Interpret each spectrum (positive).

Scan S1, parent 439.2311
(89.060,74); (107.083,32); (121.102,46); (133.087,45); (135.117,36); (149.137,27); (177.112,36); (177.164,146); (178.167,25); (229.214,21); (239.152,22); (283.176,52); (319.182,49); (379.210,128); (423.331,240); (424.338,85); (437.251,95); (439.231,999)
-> Ion C21H36NaO8+, likely [M+Na]+ of C21H36O8; structure open. tR 361 s.

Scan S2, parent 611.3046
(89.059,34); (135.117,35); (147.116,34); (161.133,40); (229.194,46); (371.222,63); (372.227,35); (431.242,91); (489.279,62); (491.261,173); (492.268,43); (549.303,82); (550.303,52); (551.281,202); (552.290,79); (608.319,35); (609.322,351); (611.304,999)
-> Ion formula probably C29H48NaO12+. This scan alone may not settle the call. tR 361 s.

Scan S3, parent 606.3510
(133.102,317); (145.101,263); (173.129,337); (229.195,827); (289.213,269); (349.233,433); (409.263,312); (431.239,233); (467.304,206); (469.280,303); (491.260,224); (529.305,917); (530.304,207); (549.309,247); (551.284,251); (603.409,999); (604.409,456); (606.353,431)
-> Ion formula probably C29H52NO12+. This scan alone may not settle the call. tR 362 s.

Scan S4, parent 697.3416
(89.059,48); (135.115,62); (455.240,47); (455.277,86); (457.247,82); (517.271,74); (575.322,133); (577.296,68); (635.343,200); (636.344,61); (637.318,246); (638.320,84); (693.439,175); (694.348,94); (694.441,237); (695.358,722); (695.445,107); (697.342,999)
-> Ion formula probably C33H54NaO14+. tR 362 s.

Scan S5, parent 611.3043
(131.085,27) C10H11+; (145.100,22); (159.118,38) C12H15+; (173.134,45); (229.195,45) C17H25+; (230.199,22); (371.221,69); (429.258,32); (431.242,134) C23H36NaO6+; (432.237,37) C21H36O9+•; (489.281,38); (491.261,152) C25H40NaO8+; (492.266,43); (549.303,62) C28H46NaO9+; (551.282,290) C27H44NaO10+; (552.288,78); (609.325,116); (611.304,999) C29H48NaO12+ precursor
-> Ion formula probably C29H48NaO12+. This scan alone may not settle the call. Estimated probability 0.79. tR 363 s.

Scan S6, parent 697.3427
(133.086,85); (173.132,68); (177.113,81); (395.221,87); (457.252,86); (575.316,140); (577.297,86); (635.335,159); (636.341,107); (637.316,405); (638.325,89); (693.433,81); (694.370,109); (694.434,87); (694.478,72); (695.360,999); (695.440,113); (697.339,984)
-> Ion formula probably C33H54NaO14+. This scan alone may not settle the call. tR 363 s.

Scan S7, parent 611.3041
(121.103,34); (131.086,46) C10H11+; (133.099,25); (145.101,36) C11H13+; (147.116,50) C11H15+; (173.133,41) C13H17+; (229.196,53) C17H25+; (311.202,26) C21H27O2+; (371.217,47); (431.240,82) C23H36NaO6+; (491.263,154) C25H40NaO8+; (492.266,43); (549.310,36); (551.285,206) C29H43O10+; (552.285,46); (608.320,28); (609.325,136); (611.305,999) C29H48NaO12+ precursor
-> Ion C29H48NaO12+, likely [M+Na]+ of C29H48O12; structure open. This scan alone may not settle the call. Estimated probability 0.79. tR 364 s.

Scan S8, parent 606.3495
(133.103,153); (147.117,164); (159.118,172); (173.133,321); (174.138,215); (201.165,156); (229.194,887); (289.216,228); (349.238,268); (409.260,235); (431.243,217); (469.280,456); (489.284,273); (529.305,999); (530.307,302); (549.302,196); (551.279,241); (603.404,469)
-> Ion formula probably C29H52NO12+. This scan alone may not settle the call. tR 364 s.

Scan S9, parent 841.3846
(171.119,45); (279.211,92) C21H27+; (280.211,43); (339.233,51) C23H31O2+; (373.274,55) C24H37O3+; (459.252,110); (502.292,170); (503.299,42); (601.309,34); (661.321,55); (721.336,80) C40H45N6O7+; (759.554,32); (781.364,204) C39H50N8NaO8+; (782.372,92) C39H51N8NaO8+•; (783.381,32); (837.424,31); (839.411,137); (841.384,999) C41H54N8NaO10+ precursor
-> Ion formula probably C41H54N8NaO10+. This scan alone may not settle the call. Estimated probability 0.70. tR 365 s.

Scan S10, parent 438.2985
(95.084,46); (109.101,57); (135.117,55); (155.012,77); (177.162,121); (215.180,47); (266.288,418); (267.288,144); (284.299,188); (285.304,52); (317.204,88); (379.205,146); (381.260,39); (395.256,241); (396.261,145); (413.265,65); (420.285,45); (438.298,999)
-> The ion is C21H45NO6P+. tR 365 s.

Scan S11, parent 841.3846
(169.104,39); (181.101,42) C14H13+; (185.134,35) C14H17+; (197.134,46); (279.210,88) C21H27+; (339.231,69); (373.274,36) C24H37O3+; (421.228,54); (502.288,83); (541.281,35); (601.300,39); (661.319,43); (721.347,106); (722.343,39); (781.361,178); (782.360,70) C40H51N6NaO9+•; (839.414,185); (841.383,999) C41H54N8NaO10+ precursor
-> Ion formula probably C41H54N8NaO10+. This scan alone may not settle the call. Estimated probability 0.75. tR 366 s.

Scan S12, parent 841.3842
(133.086,39); (133.103,38); (143.086,42) C11H11+; (197.133,41) C15H17+; (213.163,60) C16H21+; (279.212,154); (502.300,57); (601.308,38); (661.317,54) C29H46N6NaO10+; (721.351,113); (760.376,43) C38H53N6NaO9+•; (779.371,61); (781.365,263) C39H50N8NaO8+; (782.367,87); (837.388,54); (837.537,43); (839.411,228); (841.386,999) C41H54N8NaO10+ precursor
-> Ion formula probably C41H54N8NaO10+. This scan alone may not settle the call. Estimated probability 0.68. tR 367 s.

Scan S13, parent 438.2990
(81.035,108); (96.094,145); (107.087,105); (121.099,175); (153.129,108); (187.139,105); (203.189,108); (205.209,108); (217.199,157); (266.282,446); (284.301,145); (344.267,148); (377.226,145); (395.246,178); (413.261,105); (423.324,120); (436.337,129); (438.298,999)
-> The ion is C21H45NO6P+. This scan alone may not settle the call. tR 367 s.

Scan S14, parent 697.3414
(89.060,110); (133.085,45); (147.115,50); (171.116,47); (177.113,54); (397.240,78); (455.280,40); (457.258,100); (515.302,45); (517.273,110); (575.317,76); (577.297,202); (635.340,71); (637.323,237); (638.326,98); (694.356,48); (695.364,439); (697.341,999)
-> Ion formula probably C33H54NaO14+. This scan alone may not settle the call. tR 367 s.

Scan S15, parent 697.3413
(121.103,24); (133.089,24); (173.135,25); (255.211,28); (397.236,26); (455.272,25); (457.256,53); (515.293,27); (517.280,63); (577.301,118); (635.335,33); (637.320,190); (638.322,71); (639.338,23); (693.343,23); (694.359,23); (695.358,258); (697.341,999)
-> Ion formula probably C33H54NaO14+. This scan alone may not settle the call. tR 368 s.

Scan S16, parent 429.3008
(97.067,80); (109.101,52) C8H13+; (123.079,40); (133.101,42); (145.103,80); (147.084,36); (173.133,117) C13H17+; (187.147,40); (251.172,39); (253.201,42); (269.190,395) C19H25O+; (271.205,56) C19H27O+; (299.228,47); (353.250,71); (411.290,122) C27H39O3+; (412.300,43); (427.308,39); (429.301,999) C27H41O4+ precursor
-> Ion C27H41O4+, likely [M+H]+ of C27H40O4; structure open. This scan alone may not settle the call. Estimated probability 0.78. tR 368 s.
Structure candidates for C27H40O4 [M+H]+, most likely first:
- CC1C2C(CC3C4CC=C5CC(=O)CCC5(C)C4CCC32C)OC12CCC(C)(O)CO2, p=0.09
- CC1C2C(CC3C4CC=C5CC(=O)CCC5(C)C4CCC32C)OC12CCC(C)(CO)O2 (in silico), p=0.09
- CC(CCC1OC2CC3C4CCC5=CC(=O)CCC5(C)C4CCC3(C)C2C1C)C(=O)O, p=0.03
- CC1COC2(OC3CC4C5CCC6CC(=O)C=CC6(C)C5CCC4(C)C3C2C)C(O)C1 (in silico), p=0.03
- other, p=0.76

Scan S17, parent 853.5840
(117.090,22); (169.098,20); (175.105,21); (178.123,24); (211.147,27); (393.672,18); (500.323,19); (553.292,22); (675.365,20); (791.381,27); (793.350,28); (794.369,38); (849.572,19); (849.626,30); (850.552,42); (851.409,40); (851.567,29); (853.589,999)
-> Ion formula probably C42H86NaO15+. Another ion of the same compound would help confirm this. tR 368 s.

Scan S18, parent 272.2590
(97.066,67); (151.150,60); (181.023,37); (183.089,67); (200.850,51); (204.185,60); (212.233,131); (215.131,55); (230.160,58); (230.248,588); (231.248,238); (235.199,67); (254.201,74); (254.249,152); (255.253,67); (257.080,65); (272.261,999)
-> Precursor loses H2O to 254.249, C2H2O to 230.248. Formula: undetermined. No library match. tR 369 s.

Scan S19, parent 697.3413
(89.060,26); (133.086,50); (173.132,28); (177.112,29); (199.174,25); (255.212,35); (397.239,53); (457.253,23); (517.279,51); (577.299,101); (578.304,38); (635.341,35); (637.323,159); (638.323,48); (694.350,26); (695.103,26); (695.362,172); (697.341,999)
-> Ion formula probably C33H54NaO14+. This scan alone may not settle the call. tR 370 s.

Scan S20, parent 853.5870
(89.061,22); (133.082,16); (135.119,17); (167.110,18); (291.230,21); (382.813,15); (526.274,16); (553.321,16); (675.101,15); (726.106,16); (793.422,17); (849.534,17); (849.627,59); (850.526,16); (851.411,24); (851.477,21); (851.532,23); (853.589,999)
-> Ion formula probably C42H86NaO15+. Another ion of the same compound would help confirm this. tR 370 s.

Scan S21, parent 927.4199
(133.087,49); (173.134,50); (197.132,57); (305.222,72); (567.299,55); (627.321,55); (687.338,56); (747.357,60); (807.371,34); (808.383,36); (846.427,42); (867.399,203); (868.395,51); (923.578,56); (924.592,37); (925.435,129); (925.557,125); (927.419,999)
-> Ion formula probably C43H68NaO20+. tR 371 s.

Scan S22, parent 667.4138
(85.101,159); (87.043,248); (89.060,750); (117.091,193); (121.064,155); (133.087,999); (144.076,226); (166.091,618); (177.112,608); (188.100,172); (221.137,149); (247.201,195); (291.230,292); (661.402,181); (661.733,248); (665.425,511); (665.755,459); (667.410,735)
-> Small ions: 121.064 C8H9O+, 117.091 C6H13O2+, 89.060 C4H9O2+, 85.101 C6H13+. Formula: undetermined. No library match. tR 372 s.

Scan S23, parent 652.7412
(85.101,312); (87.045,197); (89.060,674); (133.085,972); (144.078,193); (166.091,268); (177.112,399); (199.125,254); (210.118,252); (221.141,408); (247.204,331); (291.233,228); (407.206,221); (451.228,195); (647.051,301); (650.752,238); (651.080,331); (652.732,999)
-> Small ions: 89.060 C4H9O2+, 87.045 C4H7O2+, 85.101 C6H13+. Formula: undetermined. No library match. tR 372 s.

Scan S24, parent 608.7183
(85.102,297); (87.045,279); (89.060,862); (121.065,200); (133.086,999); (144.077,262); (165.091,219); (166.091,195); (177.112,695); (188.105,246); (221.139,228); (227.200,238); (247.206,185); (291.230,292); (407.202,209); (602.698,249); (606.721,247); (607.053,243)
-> Small ions: 165.091 C10H13O2+, 144.077 C5H10N3O2+, 121.065 C8H9O+, 89.060 C4H9O2+, 87.045 C4H7O2+. Formula: undetermined. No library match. tR 374 s.

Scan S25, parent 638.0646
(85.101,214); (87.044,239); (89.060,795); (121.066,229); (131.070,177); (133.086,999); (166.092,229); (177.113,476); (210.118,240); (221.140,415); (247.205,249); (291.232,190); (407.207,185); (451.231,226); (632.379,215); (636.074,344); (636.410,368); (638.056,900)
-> Small ions: 89.060 C4H9O2+, 87.044 C4H7O2+, 85.101 C6H13+. Formula: undetermined. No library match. tR 374 s.

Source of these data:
Source: Homo sapiens
Acquired on: maXis
Study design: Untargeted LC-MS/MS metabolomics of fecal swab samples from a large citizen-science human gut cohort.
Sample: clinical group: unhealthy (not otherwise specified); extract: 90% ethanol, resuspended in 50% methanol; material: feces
Data set: AmericanGut3K dataset
